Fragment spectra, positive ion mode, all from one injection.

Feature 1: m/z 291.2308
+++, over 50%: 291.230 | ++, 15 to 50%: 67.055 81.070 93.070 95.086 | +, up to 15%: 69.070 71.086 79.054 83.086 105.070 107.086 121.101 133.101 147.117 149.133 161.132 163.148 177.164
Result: Low-mass fragments fit 163.148 C12H19+, 161.132 C12H17+, 149.133 C11H17+, 147.117 C11H15+, 133.101 C10H13+, 121.101 C9H13+, 107.086 C8H11+, 105.070 C8H9+, 95.086 C7H11+, 93.070 C7H9+, 83.086 C6H11+, 81.070 C6H9+, 79.054 C6H7+, 71.086 C5H11+, 69.070 C5H9+, 67.055 C5H7+. Retention 5.6 min.

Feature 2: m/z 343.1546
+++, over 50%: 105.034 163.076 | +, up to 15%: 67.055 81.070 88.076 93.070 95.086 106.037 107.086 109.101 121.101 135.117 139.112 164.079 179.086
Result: [M+H]+ of C20H22O5; best candidate, uncertain: Di(propylene glycol) dibenzoate, CC(COCC(C)OC(=O)c1ccccc1)OC(=O)c1ccccc1. Retention 5.3 min.
Possible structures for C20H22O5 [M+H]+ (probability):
- Di(propylene glycol) dibenzoate, CC(COCC(C)OC(=O)c1ccccc1)OC(=O)c1ccccc1 0.58
- 2-(2-benzoyloxypropoxy)propyl benzoate, CC(COC(=O)c1ccccc1)OCC(C)OC(=O)c1ccccc1 0.11
- 3-(3-benzoyloxypropoxy)propyl benzoate, O=C(OCCCOCCCOC(=O)c1ccccc1)c1ccccc1 0.10
- 2-(1-benzoyloxypropan-2-yloxy)propyl benzoate, CC(COC(=O)c1ccccc1)OC(C)COC(=O)c1ccccc1 0.09
- something else 0.12
Peaks:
- 67.055 C5H7+
- 81.070 C6H9+
- 93.070 C7H9+
- 95.086 C7H11+
- 105.034 C7H5O+
- 107.086 C8H11+
- 109.101 C8H13+
- 121.101 C9H13+
- 135.117 C10H15+
- 139.112 C9H15O+
- 163.076 C10H11O2+
- 179.086 C14H11+

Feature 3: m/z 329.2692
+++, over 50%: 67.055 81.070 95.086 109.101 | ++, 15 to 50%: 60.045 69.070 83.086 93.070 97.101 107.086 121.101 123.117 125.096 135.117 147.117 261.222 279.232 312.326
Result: Likely formula C19H36O4 ([M+H]+, ion C19H37O4+). Retention 5.4 min.
Peaks:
- 67.055 C5H7+
- 69.070 C5H9+
- 81.070 C6H9+
- 83.086 C6H11+
- 93.070 C7H9+
- 95.086 C7H11+
- 97.101 C7H13+
- 107.086 C8H11+
- 109.101 C8H13+
- 121.101 C9H13+
- 123.117 C9H15+
- 125.096 C8H13O+
- 135.117 C10H15+
- 147.117 C11H15+
- 261.222 C18H29O+ (CH8O3 lost)
- 279.232 C18H31O2+ (CH6O2 lost)

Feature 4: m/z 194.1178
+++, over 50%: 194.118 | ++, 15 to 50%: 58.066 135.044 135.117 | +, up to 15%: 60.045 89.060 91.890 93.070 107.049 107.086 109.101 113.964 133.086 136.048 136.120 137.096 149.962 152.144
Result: Ion formula probably C11H16NO2+. Retention 5.7 min.
Possible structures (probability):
- (3-carboxyphenyl)methyl-trimethylazanium, C[N+](C)(C)Cc1cccc(C(=O)O)c1 as [M]+ 0.30
- (4-carboxyphenyl)methyl-trimethylazanium, C[N+](C)(C)Cc1ccc(C(=O)O)cc1 as [M]+ 0.17
- 1,3-Benzodioxolylbutanamine, CCC(N)Cc1ccc2c(c1)OCO2 as [M+H]+ 0.07
- something else 0.46
Peaks:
- 58.066 C3H8N+
- 60.045 C2H6NO+
- 93.070 C7H9+
- 107.049 C7H7O+ (C4H9NO lost)
- 107.086 C8H11+ (C3H5NO2 lost)
- 109.101 C8H13+ (C3H3NO2 lost)
- 135.044 C8H7O2+ (C3H9N lost)
- 135.117 C10H15+ (CHNO2 lost)
- 137.096 C9H13O+ (C2H3NO lost)
- 194.118 precursor

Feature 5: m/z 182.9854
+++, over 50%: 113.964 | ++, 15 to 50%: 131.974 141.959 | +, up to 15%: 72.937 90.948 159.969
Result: Likely inorganic or metal-containing ion. Retention 5.4 min.

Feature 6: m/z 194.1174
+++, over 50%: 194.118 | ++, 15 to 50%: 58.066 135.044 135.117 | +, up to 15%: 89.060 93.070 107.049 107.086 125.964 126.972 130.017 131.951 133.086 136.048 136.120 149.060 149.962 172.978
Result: Ion formula probably C11H16NO2+. Retention 5.1 min.
Possible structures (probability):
- (3-carboxyphenyl)methyl-trimethylazanium, C[N+](C)(C)Cc1cccc(C(=O)O)c1 as [M]+ 0.30
- (4-carboxyphenyl)methyl-trimethylazanium, C[N+](C)(C)Cc1ccc(C(=O)O)cc1 as [M]+ 0.17
- 1,3-Benzodioxolylbutanamine, CCC(N)Cc1ccc2c(c1)OCO2 as [M+H]+ 0.07
- something else 0.46
Peaks:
- 58.066 C3H8N+
- 93.070 C7H9+
- 107.049 C7H7O+ (C4H9NO lost)
- 107.086 C8H11+ (C3H5NO2 lost)
- 135.044 C8H7O2+ (C3H9N lost)
- 135.117 C10H15+ (CHNO2 lost)
- 149.060 C9H9O2+ (C2H7N lost)
- 194.118 precursor

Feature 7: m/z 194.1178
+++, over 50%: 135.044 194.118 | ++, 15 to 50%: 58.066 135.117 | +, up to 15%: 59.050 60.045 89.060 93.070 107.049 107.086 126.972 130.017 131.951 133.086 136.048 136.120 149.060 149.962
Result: Ion formula probably C11H16NO2+. Retention 5.4 min.
Possible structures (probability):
- (3-carboxyphenyl)methyl-trimethylazanium, C[N+](C)(C)Cc1cccc(C(=O)O)c1 as [M]+ 0.30
- (4-carboxyphenyl)methyl-trimethylazanium, C[N+](C)(C)Cc1ccc(C(=O)O)cc1 as [M]+ 0.17
- 1,3-Benzodioxolylbutanamine, CCC(N)Cc1ccc2c(c1)OCO2 as [M+H]+ 0.07
- something else 0.46
Peaks:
- 58.066 C3H8N+
- 59.050 C3H7O+
- 60.045 C2H6NO+
- 93.070 C7H9+
- 107.049 C7H7O+ (C4H9NO lost)
- 107.086 C8H11+ (C3H5NO2 lost)
- 135.044 C8H7O2+ (C3H9N lost)
- 135.117 C10H15+ (CHNO2 lost)
- 149.060 C9H9O2+ (C2H7N lost)
- 194.118 precursor

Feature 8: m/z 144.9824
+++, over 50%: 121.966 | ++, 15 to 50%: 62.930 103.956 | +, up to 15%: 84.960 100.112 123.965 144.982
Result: Likely inorganic or metal-containing ion. Retention 5.3 min.

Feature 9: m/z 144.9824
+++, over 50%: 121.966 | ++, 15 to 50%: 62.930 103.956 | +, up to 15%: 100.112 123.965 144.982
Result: Likely inorganic or metal-containing ion. Retention 5.8 min.

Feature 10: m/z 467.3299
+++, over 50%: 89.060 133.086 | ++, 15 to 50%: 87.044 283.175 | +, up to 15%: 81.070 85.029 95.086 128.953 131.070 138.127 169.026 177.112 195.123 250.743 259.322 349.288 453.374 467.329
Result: Low-mass fragments fit 133.086 C6H13O3+, 131.070 C6H11O3+, 95.086 C7H11+, 89.060 C4H9O2+, 87.044 C4H7O2+, 85.029 C4H5O2+, 81.070 C6H9+. Possible markers: 133.086 (polyethylene glycol unit), 89.060 (polyethylene glycol unit). Retention 6.0 min.

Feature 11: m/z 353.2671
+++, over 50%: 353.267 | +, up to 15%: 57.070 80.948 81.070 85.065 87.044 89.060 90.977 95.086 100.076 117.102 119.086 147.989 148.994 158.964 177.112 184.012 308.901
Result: Ion formula probably C19H38NaO4+. This scan alone may not settle the call. Retention 5.5 min.

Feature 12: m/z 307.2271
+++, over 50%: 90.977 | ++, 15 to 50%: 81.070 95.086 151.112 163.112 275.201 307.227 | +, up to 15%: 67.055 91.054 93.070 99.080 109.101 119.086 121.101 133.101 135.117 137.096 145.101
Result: Ion formula C19H31O3+; adduct and structure open. Retention 5.8 min.
Peaks:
- 67.055 C5H7+
- 81.070 C6H9+
- 91.054 C7H7+
- 93.070 C7H9+
- 95.086 C7H11+
- 99.080 C6H11O+
- 109.101 C8H13+
- 119.086 C9H11+
- 121.101 C9H13+
- 133.101 C10H13+
- 135.117 C10H15+
- 137.096 C9H13O+
- 145.101 C11H13+
- 151.112 C10H15O+
- 163.112 C11H15O+
- 275.201 C18H27O2+ (CH4O lost)
- 307.227 precursor

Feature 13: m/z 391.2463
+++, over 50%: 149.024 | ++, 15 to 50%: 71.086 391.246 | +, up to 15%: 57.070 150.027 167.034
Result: Likely formula C21H36O5 ([M+Na]+, ion C21H36NaO5+). This scan alone may not settle the call. Retention 5.1 min.
Peaks:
- 57.070 C4H9+
- 71.086 C5H11+
- 149.024 C8H5O3+
- 167.034 C8H7O4+
- 391.246 precursor

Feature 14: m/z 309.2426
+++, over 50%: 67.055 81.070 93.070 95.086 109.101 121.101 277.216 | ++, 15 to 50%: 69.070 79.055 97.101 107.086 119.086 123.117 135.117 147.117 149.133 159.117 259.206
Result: A weak lead: FA 18:3;O methyl ester, C19H32O3, [M+H]+. Retention 6.1 min.
Peaks:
- 67.055 C5H7+
- 69.070 C5H9+
- 79.055 C6H7+
- 81.070 C6H9+
- 93.070 C7H9+
- 95.086 C7H11+
- 97.101 C7H13+
- 107.086 C8H11+
- 109.101 C8H13+
- 119.086 C9H11+
- 121.101 C9H13+
- 123.117 C9H15+
- 135.117 C10H15+
- 147.117 C11H15+
- 149.133 C11H17+
- 159.117 C12H15+
- 259.206 C18H27O+ (CH6O2 lost)
- 277.216 C18H29O2+ (CH4O lost)

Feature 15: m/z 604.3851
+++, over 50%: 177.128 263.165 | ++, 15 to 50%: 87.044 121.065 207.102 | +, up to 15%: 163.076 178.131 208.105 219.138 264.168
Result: Likely Cc1cc(CCC(=O)OCCOCCOCCOC(=O)CCc2cc(C)c(O)c(C(C)(C)C)c2)cc(C(C)(C)C)c1O (C34H50O8, [M+NH4]+). Class: Benzene and substituted derivatives. Retention 5.9 min.
Possible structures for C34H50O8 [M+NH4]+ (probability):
- Cc1cc(CCC(=O)OCCOCCOCCOC(=O)CCc2cc(C)c(O)c(C(C)(C)C)c2)cc(C(C)(C)C)c1O 0.85
- something else 0.15
Peaks:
- 87.044 C4H7O2+
- 121.065 C8H9O+
- 163.076 C10H11O2+
- 177.128 C12H17O+ (piece *Cc1cc(C)c(O)c(C(C)(C)C)c1)
- 207.102 C12H15O3+
- 219.138 C14H19O2+ (piece *C(=O)CCc1cc(C)c(O)c(C(C)(C)C)c1)
- 263.165 C16H23O3+ (piece *CCOC(=O)CCc1cc(C)c(O)c(C(C)(C)C)c1)

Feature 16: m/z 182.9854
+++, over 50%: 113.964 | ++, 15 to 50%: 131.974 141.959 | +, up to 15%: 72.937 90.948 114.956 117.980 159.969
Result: Likely inorganic or metal-containing ion. Retention 6.1 min.

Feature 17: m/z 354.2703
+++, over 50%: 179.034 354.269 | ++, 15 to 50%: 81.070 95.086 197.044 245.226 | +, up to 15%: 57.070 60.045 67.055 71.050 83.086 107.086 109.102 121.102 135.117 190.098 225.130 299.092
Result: Ion formula probably C19H38NaO4+. What was isolated is the M+1 isotope of that ion. Retention 5.0 min.

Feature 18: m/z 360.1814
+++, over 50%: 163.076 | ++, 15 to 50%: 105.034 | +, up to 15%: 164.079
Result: [M+NH4]+ of C20H22O5; best candidate, uncertain: Di(propylene glycol) dibenzoate, CC(COCC(C)OC(=O)c1ccccc1)OC(=O)c1ccccc1. Class: Benzene and substituted derivatives. Retention 5.3 min.
Possible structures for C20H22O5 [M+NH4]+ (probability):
- Di(propylene glycol) dibenzoate, CC(COCC(C)OC(=O)c1ccccc1)OC(=O)c1ccccc1 0.63
- 2-(2-benzoyloxypropoxy)propyl benzoate, CC(COC(=O)c1ccccc1)OCC(C)OC(=O)c1ccccc1 0.14
- 2-(1-benzoyloxypropan-2-yloxy)propyl benzoate, CC(COC(=O)c1ccccc1)OC(C)COC(=O)c1ccccc1 0.06
- 3-(3-benzoyloxypropoxy)propyl benzoate, O=C(OCCCOCCCOC(=O)c1ccccc1)c1ccccc1 0.04
- something else 0.13
Peaks:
- 105.034 C7H5O+
- 163.076 C10H11O2+

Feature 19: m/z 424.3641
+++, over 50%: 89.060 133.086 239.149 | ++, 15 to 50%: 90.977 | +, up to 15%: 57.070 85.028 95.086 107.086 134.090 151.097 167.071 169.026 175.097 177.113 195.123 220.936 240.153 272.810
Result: Likely Laureth-5, CCCCCCCCCCCCOCCOCCOCCOCCOCCO or a close isomer (C22H46O6, [M+NH4]+). Class: Organooxygen compounds. Retention 6.0 min.
Possible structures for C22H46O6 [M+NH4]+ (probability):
- Laureth-5, CCCCCCCCCCCCOCCOCCOCCOCCOCCO 0.48
- CCCCCCCCCCC(C)OCCOCCOCCOCCOCCO 0.17
- CCCCCCCCCC(CC)OCCOCCOCCOCCOCCO 0.09
- CCCCCCCC(CCCC)OCCOCCOCCOCCOCCO 0.04
- something else 0.22
Peaks:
- 57.070 C4H9+
- 85.028 C4H5O2+
- 95.086 C7H11+
- 107.086 C8H11+
- 151.097 C6H15O4+
- 175.097 C8H15O4+
- 195.123 C8H19O5+
- 239.149 C10H23O6+

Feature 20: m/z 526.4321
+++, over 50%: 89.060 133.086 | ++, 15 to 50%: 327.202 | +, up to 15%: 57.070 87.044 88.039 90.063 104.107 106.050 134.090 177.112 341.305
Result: Likely formula C27H56O8 ([M+NH4]+, ion C27H60NO8+). Class: Organooxygen compounds. Retention 6.2 min.
Possible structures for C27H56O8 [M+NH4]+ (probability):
- CCCCCCCCCCCCCOCCOCCOCCOCCOCCOCCOCCO 0.18
- CCCCCCCCCCCC(C)OCCOCCOCCOCCOCCOCCOCCO (in silico) 0.06
- something else 0.76
Peaks:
- 57.070 C4H9+
- 87.044 C4H7O2+
- 327.202 C14H31O8+

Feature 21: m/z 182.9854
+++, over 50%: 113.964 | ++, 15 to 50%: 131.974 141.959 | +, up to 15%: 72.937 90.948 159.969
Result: Likely inorganic or metal-containing ion. Retention 5.8 min.

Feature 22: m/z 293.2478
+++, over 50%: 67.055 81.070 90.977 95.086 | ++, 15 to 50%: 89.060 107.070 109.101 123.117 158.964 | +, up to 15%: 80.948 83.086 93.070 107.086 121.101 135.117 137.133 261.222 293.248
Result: A weak lead: FA 18:3 methyl ester, C19H32O2, [M+H]+. Retention 5.8 min.
Peaks:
- 67.055 C5H7+
- 81.070 C6H9+
- 83.086 C6H11+
- 93.070 C7H9+
- 95.086 C7H11+
- 107.086 C8H11+
- 109.101 C8H13+
- 121.101 C9H13+
- 123.117 C9H15+
- 135.117 C10H15+
- 137.133 C10H17+
- 261.222 C18H29O+ (CH4O lost)
- 293.248 precursor

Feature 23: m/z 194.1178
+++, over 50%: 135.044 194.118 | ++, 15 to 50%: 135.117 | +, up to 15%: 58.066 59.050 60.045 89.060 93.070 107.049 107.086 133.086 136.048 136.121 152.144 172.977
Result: Ion formula probably C11H16NO2+. Retention 5.9 min.
Possible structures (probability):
- (3-carboxyphenyl)methyl-trimethylazanium, C[N+](C)(C)Cc1cccc(C(=O)O)c1 as [M]+ 0.30
- (4-carboxyphenyl)methyl-trimethylazanium, C[N+](C)(C)Cc1ccc(C(=O)O)cc1 as [M]+ 0.17
- 1,3-Benzodioxolylbutanamine, CCC(N)Cc1ccc2c(c1)OCO2 as [M+H]+ 0.07
- something else 0.46
Peaks:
- 58.066 C3H8N+
- 59.050 C3H7O+
- 60.045 C2H6NO+
- 93.070 C7H9+
- 107.049 C7H7O+ (C4H9NO lost)
- 107.086 C8H11+ (C3H5NO2 lost)
- 135.044 C8H7O2+ (C3H9N lost)
- 135.117 C10H15+ (CHNO2 lost)
- 194.118 precursor

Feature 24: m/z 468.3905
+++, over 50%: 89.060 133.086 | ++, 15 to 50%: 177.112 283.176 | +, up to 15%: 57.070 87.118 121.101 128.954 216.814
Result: Likely formula C24H50O7 ([M+NH4]+, ion C24H54NO7+). Class: Organooxygen compounds. Retention 6.0 min.
Possible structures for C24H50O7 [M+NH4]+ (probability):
- Hexaethylene glycol monododecyl ether, CCCCCCCCCCCCOCCOCCOCCOCCOCCOCCO 0.14
- CCCCCCCCCCC(C)OCCOCCOCCOCCOCCOCCO (in silico) 0.10
- CC(C)CC(C)CC(CC(C)C)OCCOCCOCCOCCOCCOCCO 0.05
- something else 0.71
Peaks:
- 57.070 C4H9+
- 121.101 C9H13+
- 283.176 C12H27O7+

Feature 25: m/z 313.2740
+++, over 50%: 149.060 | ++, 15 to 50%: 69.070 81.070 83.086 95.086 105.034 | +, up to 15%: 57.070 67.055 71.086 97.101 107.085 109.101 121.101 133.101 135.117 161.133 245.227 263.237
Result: Ion formula C19H37O3+; adduct and structure open. Class: Fatty Acyls. Retention 5.2 min.
Peaks:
- 57.070 C4H9+
- 67.055 C5H7+
- 69.070 C5H9+
- 71.086 C5H11+
- 81.070 C6H9+
- 83.086 C6H11+
- 95.086 C7H11+
- 97.101 C7H13+
- 107.085 C8H11+
- 109.101 C8H13+
- 121.101 C9H13+
- 133.101 C10H13+
- 135.117 C10H15+
- 161.133 C12H17+
- 245.227 C18H29+ (CH8O3 lost)
- 263.237 C18H31O+ (CH6O2 lost)

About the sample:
Source: Mus musculus
Mass spectrometer: Q Exactive
Study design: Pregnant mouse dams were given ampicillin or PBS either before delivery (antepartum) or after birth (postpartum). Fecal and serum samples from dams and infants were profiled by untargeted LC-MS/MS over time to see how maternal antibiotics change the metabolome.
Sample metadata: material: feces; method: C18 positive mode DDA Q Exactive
Data set: Maternal Infant Mouse Antibiotics
